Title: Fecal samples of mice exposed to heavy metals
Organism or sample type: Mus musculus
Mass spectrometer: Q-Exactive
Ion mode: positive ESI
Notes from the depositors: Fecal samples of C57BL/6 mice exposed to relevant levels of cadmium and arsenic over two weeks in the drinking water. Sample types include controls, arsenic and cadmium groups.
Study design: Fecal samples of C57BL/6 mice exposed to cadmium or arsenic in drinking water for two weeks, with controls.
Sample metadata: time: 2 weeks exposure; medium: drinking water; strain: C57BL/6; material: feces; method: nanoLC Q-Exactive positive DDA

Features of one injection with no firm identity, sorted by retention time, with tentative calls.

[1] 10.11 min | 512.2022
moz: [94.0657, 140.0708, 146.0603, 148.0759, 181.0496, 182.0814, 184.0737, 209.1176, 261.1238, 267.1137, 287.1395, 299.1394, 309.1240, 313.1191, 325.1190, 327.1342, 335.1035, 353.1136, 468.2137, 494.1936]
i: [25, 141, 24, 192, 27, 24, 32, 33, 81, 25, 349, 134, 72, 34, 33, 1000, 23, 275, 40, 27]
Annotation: Best ion formula, uncertain: C26H30N3O8+.
Peak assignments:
- m/z 140.0708 C7H10NO2+
- m/z 148.0759 C9H10NO+
- m/z 261.1238 C14H17N2O3+
- m/z 287.1395 C16H19N2O3+
- m/z 299.1394 C17H19N2O3+
- m/z 309.1240 C18H17N2O3+
- m/z 327.1342 C18H19N2O4+
- m/z 353.1136 C19H17N2O5+

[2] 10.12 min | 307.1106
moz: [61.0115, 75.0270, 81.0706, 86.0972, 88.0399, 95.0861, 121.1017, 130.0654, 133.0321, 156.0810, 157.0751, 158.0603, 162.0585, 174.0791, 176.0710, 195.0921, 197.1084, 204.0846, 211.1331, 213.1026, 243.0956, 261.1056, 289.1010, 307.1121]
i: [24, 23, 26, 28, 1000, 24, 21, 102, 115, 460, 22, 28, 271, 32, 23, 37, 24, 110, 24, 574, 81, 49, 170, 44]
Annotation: Best ion formula, uncertain: C15H19N2O3S+.
Peak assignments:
- m/z 88.0399 C3H6NO2+
- m/z 130.0654 C9H8N+
- m/z 133.0321 C5H9O2S+
- m/z 156.0810 C11H10N+
- m/z 162.0585 C6H12NO2S+
- m/z 204.0846 C12H14NS+
- m/z 213.1026 C13H13N2O+ (loss of C2H6O2S)
- m/z 243.0956 C14H15N2S+ (loss of CH2O2 + H2O)
- m/z 261.1056 C14H17N2OS+ (loss of CH2O2)
- m/z 289.1010 C15H17N2O2S+ (loss of H2O)
- m/z 307.1121 C15H19N2O3S+ (precursor)

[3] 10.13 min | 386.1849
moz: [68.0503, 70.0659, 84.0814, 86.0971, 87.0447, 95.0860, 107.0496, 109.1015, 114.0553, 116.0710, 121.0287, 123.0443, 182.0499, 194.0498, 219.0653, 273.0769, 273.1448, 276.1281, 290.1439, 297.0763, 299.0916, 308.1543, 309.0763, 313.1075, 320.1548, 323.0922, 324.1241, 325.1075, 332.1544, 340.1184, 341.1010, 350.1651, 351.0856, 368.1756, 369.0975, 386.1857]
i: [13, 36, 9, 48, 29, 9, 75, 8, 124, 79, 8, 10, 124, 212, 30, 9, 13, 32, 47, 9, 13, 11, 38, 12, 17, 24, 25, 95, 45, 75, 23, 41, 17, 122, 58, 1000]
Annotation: Losses from the precursor: H2O to 368.1756, 2 H2O to 350.1651, 3 H2O to 332.1544. By mass alone: 116.0710 C5H10NO2+, 114.0553 C5H8NO2+, 87.0447 C4H7O2+, 86.0971 C5H12N+, 70.0659 C4H8N+, 68.0503 C4H6N+. Formula candidates: C15H32NO8S+ (score 0.24, explains 78%). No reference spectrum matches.

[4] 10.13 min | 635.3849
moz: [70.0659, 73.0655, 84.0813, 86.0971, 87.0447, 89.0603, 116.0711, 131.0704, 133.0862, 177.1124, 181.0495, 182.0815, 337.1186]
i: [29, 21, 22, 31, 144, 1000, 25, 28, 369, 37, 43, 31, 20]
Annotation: Likely HO-PEG14-OH, OCCOCCOCCOCCOCCOCCOCCOCCOCCOCCOCCOCCOCCOCCO (C28H58O15, [M+H]+). Class: Organooxygen compounds.
Chance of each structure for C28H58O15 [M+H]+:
- HO-PEG14-OH, OCCOCCOCCOCCOCCOCCOCCOCCOCCOCCOCCOCCOCCOCCO 0.81
- other 0.19
Peak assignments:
- m/z 87.0447 C4H7O2+
- m/z 89.0603 C4H9O2+ (piece *CCOCCO)
- m/z 133.0862 C6H13O3+ (piece *CCOCCOCCO)
- m/z 181.0495 C9H9O4+

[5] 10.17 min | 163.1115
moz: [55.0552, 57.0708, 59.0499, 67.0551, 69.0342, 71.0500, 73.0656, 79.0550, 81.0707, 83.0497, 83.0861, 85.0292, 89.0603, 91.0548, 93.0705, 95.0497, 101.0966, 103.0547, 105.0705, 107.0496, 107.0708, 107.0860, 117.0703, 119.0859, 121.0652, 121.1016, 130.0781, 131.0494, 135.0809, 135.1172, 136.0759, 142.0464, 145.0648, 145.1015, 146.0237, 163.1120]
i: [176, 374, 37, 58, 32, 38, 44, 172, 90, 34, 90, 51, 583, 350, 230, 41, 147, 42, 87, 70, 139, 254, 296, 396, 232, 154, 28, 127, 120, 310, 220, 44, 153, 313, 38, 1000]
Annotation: The ion is C11H15O+.
Peak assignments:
- m/z 55.0552 C4H7+
- m/z 57.0708 C4H9+
- m/z 59.0499 C3H7O+
- m/z 67.0551 C5H7+ (loss of C6H8O)
- m/z 69.0342 C4H5O+ (loss of C7H10)
- m/z 71.0500 C4H7O+ (loss of C7H8)
- m/z 73.0656 C4H9O+ (loss of C7H6)
- m/z 79.0550 C6H7+ (loss of C5H8O)
- m/z 81.0707 C6H9+ (loss of C5H6O)
- m/z 83.0497 C5H7O+ (loss of C6H8)
- m/z 83.0861 C6H11+ (loss of C5H4O)
- m/z 91.0548 C7H7+ (loss of C4H8O)
- m/z 93.0705 C7H9+ (loss of C4H6O)
- m/z 95.0497 C6H7O+ (loss of C5H8)
- m/z 103.0547 C8H7+ (loss of C3H8O)
- m/z 105.0705 C8H9+ (loss of C3H6O)
- m/z 107.0496 C7H7O+ (loss of C4H8)
- m/z 107.0860 C8H11+ (loss of C3H4O)
- m/z 117.0703 C9H9+ (loss of C2H6O)
- m/z 119.0859 C9H11+ (loss of C2H4O)
- m/z 121.0652 C8H9O+ (loss of C3H6)
- m/z 121.1016 C9H13+ (loss of C2H2O)
- m/z 135.0809 C9H11O+ (loss of C2H4)
- m/z 135.1172 C10H15+ (loss of CO)
- m/z 145.1015 C11H13+ (loss of H2O)
- m/z 163.1120 C11H15O+ (precursor)

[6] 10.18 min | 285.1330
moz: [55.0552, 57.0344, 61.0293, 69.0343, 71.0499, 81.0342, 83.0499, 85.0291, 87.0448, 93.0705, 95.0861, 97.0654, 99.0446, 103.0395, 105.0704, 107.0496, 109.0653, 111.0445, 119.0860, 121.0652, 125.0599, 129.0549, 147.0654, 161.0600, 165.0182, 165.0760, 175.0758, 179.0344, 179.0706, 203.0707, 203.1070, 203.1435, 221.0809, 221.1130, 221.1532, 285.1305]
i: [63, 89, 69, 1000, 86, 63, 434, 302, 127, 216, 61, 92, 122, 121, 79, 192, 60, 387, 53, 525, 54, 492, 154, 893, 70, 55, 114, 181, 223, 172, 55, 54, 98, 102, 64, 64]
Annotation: Best ion formula, uncertain: C14H21O6+.
Peak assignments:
- m/z 55.0552 C4H7+
- m/z 57.0344 C3H5O+
- m/z 61.0293 C2H5O2+
- m/z 69.0343 C4H5O+
- m/z 71.0499 C4H7O+
- m/z 81.0342 C5H5O+
- m/z 83.0499 C5H7O+
- m/z 85.0291 C4H5O2+
- m/z 87.0448 C4H7O2+
- m/z 93.0705 C7H9+
- m/z 95.0861 C7H11+
- m/z 97.0654 C6H9O+
- m/z 99.0446 C5H7O2+
- m/z 103.0395 C4H7O3+
- m/z 105.0704 C8H9+
- m/z 107.0496 C7H7O+
- m/z 109.0653 C7H9O+
- m/z 111.0445 C6H7O2+
- m/z 119.0860 C9H11+
- m/z 121.0652 C8H9O+
- m/z 125.0599 C7H9O2+
- m/z 129.0549 C6H9O3+
- m/z 147.0654 C6H11O4+
- m/z 165.0760 C6H13O5+
- m/z 175.0758 C11H11O2+
- m/z 179.0706 C10H11O3+
- m/z 203.0707 C12H11O3+ (loss of C2H10O3)
- m/z 203.1070 C13H15O2+ (loss of CH6O4)
- m/z 221.0809 C12H13O4+ (loss of C2H8O2)

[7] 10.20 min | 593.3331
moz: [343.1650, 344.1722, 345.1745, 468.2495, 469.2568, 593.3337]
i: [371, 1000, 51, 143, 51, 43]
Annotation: C33H45N4O6+; most likely C33H44N4O6 as [M+H]+. No structure assigned. Class: Tetrapyrroles and derivatives.
Chance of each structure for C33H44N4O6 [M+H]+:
- CCC1=C(C)C(Cc2[nH]c(C=C3N=C(CC4NC(=O)C(C)C4CC)C(C)=C3CCC(=O)O)c(CCC(=O)O)c2C)NC1=O (in silico) 0.16
- other 0.84
Peak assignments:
- m/z 343.1650 C19H23N2O4+
- m/z 344.1722 C14H24N4O6+•
- m/z 468.2495 C26H34N3O5+
- m/z 593.3337 C33H45N4O6+ (precursor)

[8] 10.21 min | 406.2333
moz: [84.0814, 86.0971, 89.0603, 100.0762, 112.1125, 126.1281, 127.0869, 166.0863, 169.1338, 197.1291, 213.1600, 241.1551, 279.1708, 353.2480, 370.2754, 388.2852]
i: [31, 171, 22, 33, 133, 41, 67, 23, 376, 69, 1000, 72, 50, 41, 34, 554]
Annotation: C21H32N3O5+; most likely C21H31N3O5 as [M+H]+. No structure assigned.
Peak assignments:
- m/z 86.0971 C5H12N+
- m/z 112.1125 C7H14N+
- m/z 126.1281 C8H16N+
- m/z 127.0869 C6H11N2O+
- m/z 169.1338 C9H17N2O+
- m/z 197.1291 C10H17N2O2+
- m/z 213.1600 C11H21N2O2+
- m/z 241.1551 C12H21N2O3+
- m/z 279.1708 C15H23N2O3+

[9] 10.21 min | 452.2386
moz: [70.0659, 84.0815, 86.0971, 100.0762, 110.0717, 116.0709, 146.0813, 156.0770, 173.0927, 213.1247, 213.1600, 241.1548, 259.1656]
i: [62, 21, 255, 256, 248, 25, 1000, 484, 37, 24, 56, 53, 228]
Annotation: C22H34N3O7+; most likely C22H33N3O7 as [M+H]+. No structure assigned.
Peak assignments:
- m/z 70.0659 C4H8N+
- m/z 86.0971 C5H12N+
- m/z 100.0762 C5H10NO+
- m/z 110.0717 C5H8N3+
- m/z 146.0813 C6H12NO3+
- m/z 156.0770 C6H10N3O2+
- m/z 213.1600 C11H21N2O2+
- m/z 241.1548 C12H21N2O3+
- m/z 259.1656 C12H23N2O4+

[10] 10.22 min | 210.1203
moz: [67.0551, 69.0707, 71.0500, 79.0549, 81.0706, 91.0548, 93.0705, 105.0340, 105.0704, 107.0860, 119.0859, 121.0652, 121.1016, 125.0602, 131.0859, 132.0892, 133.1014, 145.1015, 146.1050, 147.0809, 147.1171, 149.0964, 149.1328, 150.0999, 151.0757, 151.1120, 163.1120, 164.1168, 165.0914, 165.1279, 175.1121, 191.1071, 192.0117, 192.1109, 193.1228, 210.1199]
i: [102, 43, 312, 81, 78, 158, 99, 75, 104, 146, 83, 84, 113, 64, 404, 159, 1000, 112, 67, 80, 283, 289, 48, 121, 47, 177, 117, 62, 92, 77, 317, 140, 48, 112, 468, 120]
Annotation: Best ion formula, uncertain: C12H17O3+. The selected precursor is its M+1 isotope peak.

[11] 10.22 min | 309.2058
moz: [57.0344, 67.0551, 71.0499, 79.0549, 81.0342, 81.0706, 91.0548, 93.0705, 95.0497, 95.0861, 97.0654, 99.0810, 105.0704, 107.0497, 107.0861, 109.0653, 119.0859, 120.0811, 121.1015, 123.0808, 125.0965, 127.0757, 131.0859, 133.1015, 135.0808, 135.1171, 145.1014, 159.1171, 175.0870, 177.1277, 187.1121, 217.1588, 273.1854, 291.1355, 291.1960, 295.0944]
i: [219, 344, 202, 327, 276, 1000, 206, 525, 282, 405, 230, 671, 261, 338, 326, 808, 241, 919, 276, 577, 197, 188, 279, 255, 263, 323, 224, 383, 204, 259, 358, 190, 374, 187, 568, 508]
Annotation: Losses from the precursor: H2O to 291.1960, 2 H2O to 273.1854. By mass alone: 159.1171 C12H15+, 145.1014 C11H13+, 135.1171 C10H15+, 133.1015 C10H13+, 131.0859 C10H11+, 121.1015 C9H13+, 120.0811 C8H10N+, 119.0859 C9H11+, 107.0861 C8H11+, 105.0704 C8H9+, 99.0810 C6H11O+, 97.0654 C6H9O+, 95.0861 C7H11+, 95.0497 C6H7O+, 93.0705 C7H9+, 91.0548 C7H7+, 81.0706 C6H9+, 81.0342 C5H5O+, 79.0549 C6H7+, 71.0499 C4H7O+, 67.0551 C5H7+, 57.0344 C3H5O+. No confident formula. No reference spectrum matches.

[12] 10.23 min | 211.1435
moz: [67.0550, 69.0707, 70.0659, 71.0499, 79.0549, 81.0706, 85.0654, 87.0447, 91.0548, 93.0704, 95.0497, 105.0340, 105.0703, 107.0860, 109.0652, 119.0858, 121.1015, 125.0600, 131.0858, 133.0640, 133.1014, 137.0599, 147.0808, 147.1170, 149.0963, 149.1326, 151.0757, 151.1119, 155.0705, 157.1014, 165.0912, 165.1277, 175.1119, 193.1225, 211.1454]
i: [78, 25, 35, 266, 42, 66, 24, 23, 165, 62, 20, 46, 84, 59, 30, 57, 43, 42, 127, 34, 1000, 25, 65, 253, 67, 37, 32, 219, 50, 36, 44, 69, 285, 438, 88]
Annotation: By mass alone: 133.1014 C10H13+, 119.0858 C9H11+, 107.0860 C8H11+, 105.0703 C8H9+, 93.0704 C7H9+, 91.0548 C7H7+, 81.0706 C6H9+, 71.0499 C4H7O+, 67.0550 C5H7+. No confident formula. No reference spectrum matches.

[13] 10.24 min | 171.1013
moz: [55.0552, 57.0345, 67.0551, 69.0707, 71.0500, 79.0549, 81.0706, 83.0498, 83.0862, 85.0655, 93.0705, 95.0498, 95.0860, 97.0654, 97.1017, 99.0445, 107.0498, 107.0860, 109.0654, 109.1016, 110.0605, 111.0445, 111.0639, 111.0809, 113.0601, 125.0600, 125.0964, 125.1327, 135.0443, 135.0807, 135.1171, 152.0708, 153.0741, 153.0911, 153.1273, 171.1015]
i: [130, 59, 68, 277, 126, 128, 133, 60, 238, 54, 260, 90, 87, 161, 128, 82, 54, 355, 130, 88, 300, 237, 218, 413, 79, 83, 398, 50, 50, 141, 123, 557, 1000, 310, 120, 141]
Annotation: C9H15O3+; most likely C9H14O3 as [M+H]+. No structure assigned.
Chance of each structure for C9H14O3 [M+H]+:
- 4-hydroxybut-2-enyl 2-methylbut-2-enoate, CC=C(C)C(=O)OCC=CCO 0.18
- 3-Hexenyl pyruvate, CCC=CCCOC(=O)C(C)=O 0.06
- other 0.76
Peak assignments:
- m/z 55.0552 C4H7+
- m/z 57.0345 C3H5O+
- m/z 67.0551 C5H7+
- m/z 69.0707 C5H9+
- m/z 71.0500 C4H7O+
- m/z 79.0549 C6H7+ (loss of C3H8O3)
- m/z 81.0706 C6H9+ (loss of C3H6O3)
- m/z 83.0498 C5H7O+ (loss of C4H8O2)
- m/z 83.0862 C6H11+ (loss of C3H4O3)
- m/z 85.0655 C5H9O+ (loss of C4H6O2)
- m/z 93.0705 C7H9+ (loss of C2H6O3)
- m/z 95.0498 C6H7O+ (loss of C3H8O2)
- m/z 95.0860 C7H11+ (loss of C2H4O3)
- m/z 97.0654 C6H9O+ (loss of C3H6O2)
- m/z 97.1017 C7H13+ (loss of C2H2O3)
- m/z 99.0445 C5H7O2+ (loss of C4H8O)
- m/z 107.0498 C7H7O+ (loss of C2H8O2)
- m/z 107.0860 C8H11+ (loss of CH2O2 + H2O)
- m/z 109.0654 C7H9O+ (loss of C2H6O2)
- m/z 109.1016 C8H13+ (loss of CH2O3)
- m/z 111.0445 C6H7O2+ (loss of C3H8O)
- m/z 111.0809 C7H11O+ (loss of C2H4O2)
- m/z 113.0601 C6H9O2+ (loss of C3H6O)
- m/z 125.0600 C7H9O2+ (loss of C2H6O)
- m/z 125.0964 C8H13O+ (loss of CH2O2)
- m/z 135.0807 C9H11O+ (loss of 2 H2O)
- m/z 153.0911 C9H13O2+ (loss of H2O)
- m/z 171.1015 C9H15O3+ (precursor)

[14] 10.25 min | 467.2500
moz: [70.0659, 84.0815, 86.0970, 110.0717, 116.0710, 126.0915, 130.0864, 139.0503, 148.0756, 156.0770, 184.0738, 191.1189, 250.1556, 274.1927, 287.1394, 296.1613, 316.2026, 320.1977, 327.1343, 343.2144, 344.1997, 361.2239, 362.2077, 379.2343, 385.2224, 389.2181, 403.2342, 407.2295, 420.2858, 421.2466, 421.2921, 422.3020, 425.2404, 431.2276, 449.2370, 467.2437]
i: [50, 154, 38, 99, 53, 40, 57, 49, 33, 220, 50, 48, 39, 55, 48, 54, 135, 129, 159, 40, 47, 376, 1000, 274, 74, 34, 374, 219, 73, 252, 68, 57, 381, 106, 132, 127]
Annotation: C22H35N4O7+; most likely C22H34N4O7 as [M+H]+. No structure assigned. A better scan would help confirm this.
Peak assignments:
- m/z 70.0659 C4H8N+
- m/z 84.0815 C5H10N+
- m/z 110.0717 C5H8N3+
- m/z 116.0710 C5H10NO2+
- m/z 130.0864 C6H12NO2+
- m/z 139.0503 C6H7N2O2+
- m/z 156.0770 C6H10N3O2+
- m/z 191.1189 C11H15N2O+
- m/z 274.1927 C16H24N3O+
- m/z 287.1394 C16H19N2O3+
- m/z 296.1613 C14H22N3O4+
- m/z 316.2026 C18H26N3O2+
- m/z 320.1977 C17H26N3O3+
- m/z 327.1343 C15H21NO7+•
- m/z 362.2077 C19H28N3O4+
- m/z 379.2343 C19H31N4O4+ (loss of C3H4O3)
- m/z 385.2224 C20H33O7+ (loss of C2H2N4)
- m/z 403.2342 C21H31N4O4+ (loss of CH2O2 + H2O)
- m/z 407.2295 C20H31N4O5+ (loss of C2H4O2)
- m/z 421.2466 C21H33N4O5+ (loss of CH2O2)
- m/z 425.2404 C20H33N4O6+ (loss of C2H2O)

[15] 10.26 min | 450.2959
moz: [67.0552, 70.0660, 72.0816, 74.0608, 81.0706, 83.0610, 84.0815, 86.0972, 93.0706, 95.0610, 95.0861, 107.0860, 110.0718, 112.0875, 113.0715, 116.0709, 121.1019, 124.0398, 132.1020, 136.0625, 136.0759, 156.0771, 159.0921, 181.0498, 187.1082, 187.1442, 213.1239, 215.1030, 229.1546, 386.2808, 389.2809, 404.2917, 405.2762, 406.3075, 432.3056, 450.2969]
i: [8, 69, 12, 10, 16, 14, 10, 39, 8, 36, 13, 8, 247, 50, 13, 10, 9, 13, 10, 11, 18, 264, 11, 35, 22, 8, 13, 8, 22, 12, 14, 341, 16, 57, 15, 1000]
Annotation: Best ion formula, uncertain: C24H40N3O5+. This ion alone may not settle the call.
Peak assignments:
- m/z 70.0660 C4H8N+
- m/z 81.0706 C6H9+
- m/z 83.0610 C4H7N2+
- m/z 86.0972 C5H12N+
- m/z 95.0610 C5H7N2+
- m/z 110.0718 C5H8N3+
- m/z 112.0875 C5H10N3+
- m/z 136.0759 C8H10NO+
- m/z 156.0771 C6H10N3O2+
- m/z 181.0498 C9H9O4+
- m/z 187.1082 C8H15N2O3+
- m/z 229.1546 C11H21N2O3+
- m/z 389.2809 C23H37N2O3+ (loss of CH3NO2)
- m/z 404.2917 C23H38N3O3+ (loss of CH2O2)
- m/z 405.2762 C23H37N2O4+ (loss of CH3NO)
- m/z 406.3075 C23H40N3O3+ (loss of CO2)
- m/z 450.2969 C24H40N3O5+ (precursor)

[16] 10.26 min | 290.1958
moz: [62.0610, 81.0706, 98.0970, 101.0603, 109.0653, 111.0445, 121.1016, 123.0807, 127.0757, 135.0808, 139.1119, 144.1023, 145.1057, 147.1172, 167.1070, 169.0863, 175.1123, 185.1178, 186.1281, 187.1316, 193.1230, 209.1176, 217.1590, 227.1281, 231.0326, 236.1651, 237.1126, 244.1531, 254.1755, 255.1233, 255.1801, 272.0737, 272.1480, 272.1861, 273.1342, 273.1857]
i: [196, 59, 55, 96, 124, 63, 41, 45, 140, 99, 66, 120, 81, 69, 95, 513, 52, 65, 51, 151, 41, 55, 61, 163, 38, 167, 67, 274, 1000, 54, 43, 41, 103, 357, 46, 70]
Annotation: Losses from the precursor: H2O to 272.1861, 2 H2O to 254.1755, 3 H2O to 236.1651. Formula candidates: C14H28NO5+ (score 0.87, explains 62%). Top candidate: [M+H]+ of C14H27NO5. Assuming C14H28NO5+: peaks explained: 272.1861 C14H26NO4+, 254.1755 C14H24NO3+, 236.1651 C14H22NO2+, 227.1281 C12H19O4+, 209.1176 C12H17O3+, 193.1230 C12H17O2+, 186.1281 C13H16N+, 185.1178 C10H17O3+, 175.1123 C12H15O+, 147.1172 C11H15+, 144.1023 C7H14NO2+, 139.1119 C9H15O+, 135.0808 C9H11O+, 127.0757 C7H11O2+, 123.0807 C8H11O+, 121.1016 C9H13+, 111.0445 C6H7O2+, 109.0653 C7H9O+, 101.0603 C5H9O2+, 98.0970 C6H12N+, 81.0706 C6H9+, 62.0610 C2H8NO+. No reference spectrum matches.
